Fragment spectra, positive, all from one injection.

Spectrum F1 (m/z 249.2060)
117.0911=100 C6H13O2+
101.0962=33 C6H13O+
173.0961=29
173.1538=28 C10H21O2+ (loss of C3H8O2)
111.0442=25
115.1119=24 C7H15O+
115.0754=23 C6H11O2+
231.1383=23
213.1277=17
155.0704=13
129.0543=13
189.1278=12
187.0967=12
99.0805=12 C6H11O+
Result: Ion C13H29O4+, likely [M+H]+ of C13H28O4; structure open. Class: Organooxygen compounds. Eluted at 485 s.

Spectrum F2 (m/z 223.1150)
163.0578=100 C10H11S+ (loss of C3H8O)
223.1152=86 precursor
149.0235=84
177.0734=66 C11H13S+ (loss of C2H6O)
172.1248=45 C13H16+•
205.1590=24
205.1047=21 C13H17S+ (loss of H2O)
151.0577=18 C9H11S+ (loss of C4H8O)
95.0857=17 C7H11+
107.0857=14 C8H11+
137.0963=12 C9H13O+ (loss of C4H6S)
176.0654=11 C11H12S+•
187.1485=11
145.1014=10 C11H13+ (loss of C2H6OS)
Result: Ion formula C13H19OS+; adduct and structure open. A better scan would help confirm this. Eluted at 486 s.

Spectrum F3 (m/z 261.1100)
261.1100=100 precursor
155.0705=10 C8H11O3+
207.1382=8
123.0807=7 C8H11O+
113.0598=6 C6H9O2+
243.1367=5
105.0700=4 C8H9+
119.0856=4 C9H11+
107.0857=4 C8H11+
147.1168=4 C11H15+
215.1429=3
93.0699=3 C7H9+
149.0964=3 C10H13O+
189.1283=3
Result: Ion C13H18NaO4+, likely [M+Na]+ of C13H18O4; structure open. Class: Benzene and substituted derivatives. This ion alone may not settle the call. Eluted at 486 s.

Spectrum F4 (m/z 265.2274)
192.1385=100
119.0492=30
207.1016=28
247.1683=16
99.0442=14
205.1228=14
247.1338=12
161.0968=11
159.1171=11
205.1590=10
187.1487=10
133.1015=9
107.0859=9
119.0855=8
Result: Fragments with one fitting formula: 133.1015 C10H13+, 119.0855 C9H11+, 107.0859 C8H11+. Formula candidates: C16H29N2O+ (score 0.17, explains 60%). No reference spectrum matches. Eluted at 487 s.

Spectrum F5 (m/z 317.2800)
172.1334=100 C9H18NO2+
173.1174=20 C9H17O3+
155.1068=15 C9H15O2+
109.1014=9 C8H13+
294.1018=3
299.1648=2
Result: Tentative composition C17H37N2O3+. This ion alone may not settle the call. Eluted at 488 s.

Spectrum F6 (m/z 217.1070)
155.0704=100 C8H11O3+ (loss of C2H6O2)
173.0810=89 C8H13O4+ (loss of C2H4O)
217.1069=74 precursor
111.0441=59 C6H7O2+
129.0547=22 C6H9O3+ (loss of C4H8O2)
83.0493=16 C5H7O+
101.0599=14 C5H9O2+
80.9481=12
159.1171=11
199.0961=10 C10H15O4+ (loss of H2O)
175.1120=10
157.1013=10
89.0599=8 C4H9O2+
199.1121=7
Result: [M+H]+ of C10H16O5; a weak lead is Lactone G (AA-DEG), O=C1CCCCC(=O)OCCOCCO1 or something close to it. Eluted at 490 s.
Ranked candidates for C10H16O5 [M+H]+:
0.42 Lactone G (AA-DEG), O=C1CCCCC(=O)OCCOCCO1
0.58 not listed

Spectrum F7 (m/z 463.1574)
463.1571=100 precursor
281.1023=23 C14H17O6+
99.0444=14 C5H7O2+
87.0440=7 C4H7O2+
277.0686=5 C12H14NaO6+
89.0598=5 C4H9O2+
133.0862=4 C6H13O3+
187.0964=3 C9H15O4+
364.8585=3
135.0211=2
80.9481=2
145.1006=2 C11H13+
Result: Tentative composition C21H28NaO10+. Eluted at 491 s.

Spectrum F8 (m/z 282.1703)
247.1285=100
189.0852=50
182.1178=33 C10H16NO2+
265.1435=33 C15H21O4+ (loss of NH3)
151.1119=31 C10H15O+
209.1535=28 C13H21O2+ (loss of C2H3NO2)
219.1382=21 C14H19O2+ (loss of CH5NO2)
282.1672=21 precursor
127.0755=21 C7H11O2+
191.1431=20 C13H19O+ (loss of C2H5NO3)
264.1683=18
99.0443=17 C5H7O2+
173.1326=16 C13H17+
133.1015=16 C10H13+
Result: Ion formula C15H24NO4+; adduct and structure open. Eluted at 491 s.

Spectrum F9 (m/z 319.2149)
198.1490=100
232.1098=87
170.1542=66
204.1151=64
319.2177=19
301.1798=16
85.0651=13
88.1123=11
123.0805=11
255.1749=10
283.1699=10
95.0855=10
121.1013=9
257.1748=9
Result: Fragments with one fitting formula: 170.1542 C10H20NO+, 121.1013 C9H13+, 95.0855 C7H11+, 88.1123 C5H14N+, 85.0651 C5H9O+. No formula scored well. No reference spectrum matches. Eluted at 492 s.

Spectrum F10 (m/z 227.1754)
100.1122=100 C6H14N+
227.1758=52 precursor
209.1662=31
90.9767=9
83.0857=5 C6H11+
95.0855=3
191.1434=3
121.1011=2
107.0854=2
177.1637=2
139.0866=2
109.1013=2
123.1168=2
Result: [M+H]+ of C12H22N2O2; best candidate, uncertain: 1,8-diazacyclotetradecane-2,7-dione, O=C1CCCCC(=O)NCCCCCCN1. Eluted at 493 s.
Ranked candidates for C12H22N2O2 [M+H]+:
0.64 1,8-diazacyclotetradecane-2,7-dione, O=C1CCCCC(=O)NCCCCCCN1
0.36 not listed

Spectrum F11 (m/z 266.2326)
173.1537=100 C10H21O2+ (*C(C)COC(C)COCCCC)
115.1118=72 C7H15O+ (*C(C)COCCCC)
249.2062=67 C13H29O4+ (loss of NH3)
117.0910=36 C6H13O2+ (*CC(C)OCC(C)O)
97.1013=8 C7H13+
101.0962=5 C6H13O+
75.1001=2
231.1952=2
Result: [M+NH4]+ of C13H28O4, probably Tri(propylene glycol) butyl ether, CCCCOCC(C)OCC(C)OCC(C)O. Class: Organooxygen compounds. Eluted at 493 s.
Ranked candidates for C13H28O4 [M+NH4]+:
0.71 Tri(propylene glycol) butyl ether, CCCCOCC(C)OCC(C)OCC(C)O
0.08 3-[3-(3-butoxypropoxy)propoxy]propan-1-ol, CCCCOCCCOCCCOCCCO
0.21 not listed

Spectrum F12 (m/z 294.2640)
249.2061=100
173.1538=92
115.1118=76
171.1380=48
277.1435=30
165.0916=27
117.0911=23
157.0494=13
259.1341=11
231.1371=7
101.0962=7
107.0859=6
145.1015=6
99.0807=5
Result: Ion C15H36NO4+, likely [M+NH4]+ of C15H32O4; structure open. Eluted at 493 s.

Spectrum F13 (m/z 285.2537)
198.1489=100 C11H20NO2+ (loss of C5H13N)
170.1540=56 C10H20NO+
285.2546=21 precursor
88.1122=11 C5H14N+
197.1650=5 C11H21N2O+ (loss of C5H12O)
85.0649=4
267.2427=2
249.1478=2
152.1435=2
Result: [M+H]+ of C16H32N2O2; best candidate, uncertain: N,N'-dipentylhexanediamide, CCCCCNC(=O)CCCCC(=O)NCCCCC. Class: Fatty Acyls. Eluted at 494 s.
Ranked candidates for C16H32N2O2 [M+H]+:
0.59 N,N'-dipentylhexanediamide, CCCCCNC(=O)CCCCC(=O)NCCCCC
0.06 N,N'-bis(3-methylbutyl)hexanediamide, CC(C)CCNC(=O)CCCCC(=O)NCCC(C)C
0.35 not listed

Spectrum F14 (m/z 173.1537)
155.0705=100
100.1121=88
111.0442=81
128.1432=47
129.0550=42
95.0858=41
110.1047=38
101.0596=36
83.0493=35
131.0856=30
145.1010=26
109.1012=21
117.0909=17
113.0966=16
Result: Ion C10H21O2+, likely [M+H]+ of C10H20O2; structure open. Eluted at 494 s.

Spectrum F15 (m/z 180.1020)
180.1019=100 precursor
152.0707=87 C8H10NO2+ (loss of C2H4)
137.0472=22 C7H7NO2+•
165.0786=22 C9H11NO2+•
120.0446=5 C7H6NO+ (loss of C3H8O)
134.0605=4 C8H8NO+ (loss of C2H6O)
108.0809=3
Result: [M+H]+ of C10H13NO2; best candidate, uncertain: ethyl 4-(methylamino)benzoate, CCOC(=O)c1ccc(NC)cc1. Class: Benzene and substituted derivatives. Eluted at 497 s.
Ranked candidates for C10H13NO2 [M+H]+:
0.54 ethyl 4-(methylamino)benzoate, CCOC(=O)c1ccc(NC)cc1
0.46 not listed

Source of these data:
Source given for the study: environmental samples
Acquired on: Q Exactive
Material: reef water dissolved organic matter
Setting: coral reef
Title: Moorea2021 Diel PearlJam Recharge
